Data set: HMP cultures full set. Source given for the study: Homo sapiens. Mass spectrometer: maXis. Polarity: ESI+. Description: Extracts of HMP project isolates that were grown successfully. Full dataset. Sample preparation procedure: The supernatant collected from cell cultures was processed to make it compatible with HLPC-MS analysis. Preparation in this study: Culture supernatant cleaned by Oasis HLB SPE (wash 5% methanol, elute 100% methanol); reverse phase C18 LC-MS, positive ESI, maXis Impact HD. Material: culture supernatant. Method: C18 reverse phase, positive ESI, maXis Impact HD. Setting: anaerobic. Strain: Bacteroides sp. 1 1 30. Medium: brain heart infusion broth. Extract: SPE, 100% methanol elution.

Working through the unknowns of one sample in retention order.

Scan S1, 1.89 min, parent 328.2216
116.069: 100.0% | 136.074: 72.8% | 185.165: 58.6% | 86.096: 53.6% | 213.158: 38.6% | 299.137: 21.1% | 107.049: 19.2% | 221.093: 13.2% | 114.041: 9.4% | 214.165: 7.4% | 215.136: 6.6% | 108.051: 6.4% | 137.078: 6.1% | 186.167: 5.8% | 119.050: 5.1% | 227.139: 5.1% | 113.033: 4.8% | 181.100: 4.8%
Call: Composition C16H30N3O4+; not identified further.
Fragment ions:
227.139 C11H19N2O3+
213.158 C11H21N2O2+
185.165 C10H21N2O+
181.100 C14H13+
136.074 C8H10NO+
113.033 C4H5N2O2+
107.049 C7H7O+
86.096 C5H12N+

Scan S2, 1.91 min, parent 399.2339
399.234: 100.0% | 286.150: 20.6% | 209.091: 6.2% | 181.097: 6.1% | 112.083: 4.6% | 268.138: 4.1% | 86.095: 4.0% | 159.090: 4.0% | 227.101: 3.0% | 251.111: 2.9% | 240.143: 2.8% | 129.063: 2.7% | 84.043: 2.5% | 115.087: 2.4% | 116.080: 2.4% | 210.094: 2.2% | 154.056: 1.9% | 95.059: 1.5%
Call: C17H31N6O5+; most likely C17H30N6O5 as [M+H]+. No structure assigned.
Fragment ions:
399.234 precursor
286.150 C11H20N5O4+
268.138 C11H18N5O3+
251.111 C6H15N6O5+
240.143 C10H18N5O2+
227.101 C10H15N2O4+
209.091 C10H13N2O3+
181.097 C9H13N2O2+
115.087 C5H11N2O+
95.059 C5H7N2+
86.095 C5H12N+
84.043 C4H6NO+

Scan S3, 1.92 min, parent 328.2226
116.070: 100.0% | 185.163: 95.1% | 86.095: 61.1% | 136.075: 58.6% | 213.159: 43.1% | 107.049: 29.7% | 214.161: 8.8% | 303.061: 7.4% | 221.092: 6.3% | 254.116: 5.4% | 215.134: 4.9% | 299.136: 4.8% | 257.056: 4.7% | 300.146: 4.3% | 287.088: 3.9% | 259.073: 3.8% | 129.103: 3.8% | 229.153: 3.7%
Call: C16H30N3O4+; most likely C16H29N3O4 as [M+H]+. No structure assigned. A better scan would help confirm this.
Fragment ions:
213.159 C11H21N2O2+
136.075 C8H10NO+
116.070 C5H10NO2+
107.049 C7H7O+
Candidates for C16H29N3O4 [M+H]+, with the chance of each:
Ile-Val-Pro, CCC(C)C(N)C(=O)NC(C(=O)N1CCCC1C(=O)O)C(C)C (15%)
Leu-Val-Pro, CC(C)CC(N)C(=O)NC(C(=O)N1CCCC1C(=O)O)C(C)C (13%)
Val-Leu-Pro, CC(C)CC(NC(=O)C(N)C(C)C)C(=O)N1CCCC1C(=O)O (8%)
Val-Ile-Pro, CCC(C)C(NC(=O)C(N)C(C)C)C(=O)N1CCCC1C(=O)O (7%)
none of these (57%)

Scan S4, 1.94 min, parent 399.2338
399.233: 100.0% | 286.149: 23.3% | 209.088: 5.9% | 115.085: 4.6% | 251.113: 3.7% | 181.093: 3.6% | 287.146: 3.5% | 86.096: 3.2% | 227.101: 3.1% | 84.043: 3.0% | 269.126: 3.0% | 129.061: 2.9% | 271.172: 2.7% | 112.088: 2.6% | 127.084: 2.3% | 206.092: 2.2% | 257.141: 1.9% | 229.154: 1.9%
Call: C17H31N6O5+; most likely C17H30N6O5 as [M+H]+. No structure assigned.
Fragment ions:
399.233 precursor
287.146 C10H19N6O4+
286.149 C11H20N5O4+
271.172 C7H23N6O5+
251.113 C11H15N4O3+
229.154 C11H21N2O3+
227.101 C10H15N2O4+
209.088 C5H13N4O5+
206.092 C10H12N3O2+
181.093 C4H13N4O4+
86.096 C5H12N+

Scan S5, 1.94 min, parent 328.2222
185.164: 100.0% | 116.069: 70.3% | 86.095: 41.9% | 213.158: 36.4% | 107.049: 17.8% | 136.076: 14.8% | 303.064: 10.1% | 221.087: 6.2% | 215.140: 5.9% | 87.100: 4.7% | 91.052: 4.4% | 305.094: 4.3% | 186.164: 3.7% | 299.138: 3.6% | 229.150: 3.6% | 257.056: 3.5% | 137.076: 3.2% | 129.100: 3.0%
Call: Tentatively Ile-Val-Pro, CCC(C)C(N)C(=O)NC(C(=O)N1CCCC1C(=O)O)C(C)C or a related isomer (C16H29N3O4, [M+H]+).
Fragment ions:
215.140 C10H19N2O3+
213.158 C11H21N2O2+
185.164 C10H21N2O+
136.076 C8H10NO+
116.069 C5H10NO2+
107.049 C7H7O+
Candidates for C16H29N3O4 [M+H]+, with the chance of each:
Val-Leu-Pro, CC(C)CC(NC(=O)C(N)C(C)C)C(=O)N1CCCC1C(=O)O (17%)
Val-Ile-Pro, CCC(C)C(NC(=O)C(N)C(C)C)C(=O)N1CCCC1C(=O)O (11%)
Ile-Val-Pro, CCC(C)C(N)C(=O)NC(C(=O)N1CCCC1C(=O)O)C(C)C (9%)
Leu-Val-Pro, CC(C)CC(N)C(=O)NC(C(=O)N1CCCC1C(=O)O)C(C)C (7%)
none of these (56%)

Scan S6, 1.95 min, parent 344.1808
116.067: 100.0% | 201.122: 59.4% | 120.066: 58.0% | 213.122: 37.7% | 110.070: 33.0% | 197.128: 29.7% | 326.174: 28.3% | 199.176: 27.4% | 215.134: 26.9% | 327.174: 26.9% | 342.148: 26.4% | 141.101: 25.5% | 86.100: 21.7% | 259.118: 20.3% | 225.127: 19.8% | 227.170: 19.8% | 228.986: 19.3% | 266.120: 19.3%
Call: Best ion formula, uncertain: C15H26N3O6+.

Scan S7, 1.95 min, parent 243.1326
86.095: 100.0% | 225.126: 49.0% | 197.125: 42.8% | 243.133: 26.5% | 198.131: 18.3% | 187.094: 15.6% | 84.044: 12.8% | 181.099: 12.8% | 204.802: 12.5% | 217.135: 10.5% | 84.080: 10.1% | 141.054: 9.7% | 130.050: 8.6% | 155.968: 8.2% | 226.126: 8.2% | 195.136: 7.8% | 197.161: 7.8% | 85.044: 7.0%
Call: Composition C11H19N2O4+; not identified further. A better scan would help confirm this. Much of the strong signal is not assigned to this ion.

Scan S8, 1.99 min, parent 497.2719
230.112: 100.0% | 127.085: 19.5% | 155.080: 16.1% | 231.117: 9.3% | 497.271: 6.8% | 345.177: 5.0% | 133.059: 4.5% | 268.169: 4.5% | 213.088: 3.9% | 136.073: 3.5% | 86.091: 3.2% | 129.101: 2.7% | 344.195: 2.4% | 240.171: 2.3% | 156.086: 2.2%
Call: Tentatively CCC(C)C(NC(=O)C1CCCN1C(=O)CN)C(=O)N1CCCC1C(=O)NC(CC(N)=O)C(=O)O or a related isomer (C22H36N6O7, [M+H]+).
Fragment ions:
497.271 precursor
345.177 C14H25N4O6+
268.169 C18H22NO+
230.112 C9H16N3O4+
Candidates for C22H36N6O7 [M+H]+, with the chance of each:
CCC(C)C(NC(=O)C1CCCN1C(=O)CN)C(=O)N1CCCC1C(=O)NC(CC(N)=O)C(=O)O (30%)
CC(C)CC(NC(=O)C1CCCN1C(=O)CN)C(=O)N1CCCC1C(=O)NC(CC(N)=O)C(=O)O (in silico) (10%)
none of these (60%)
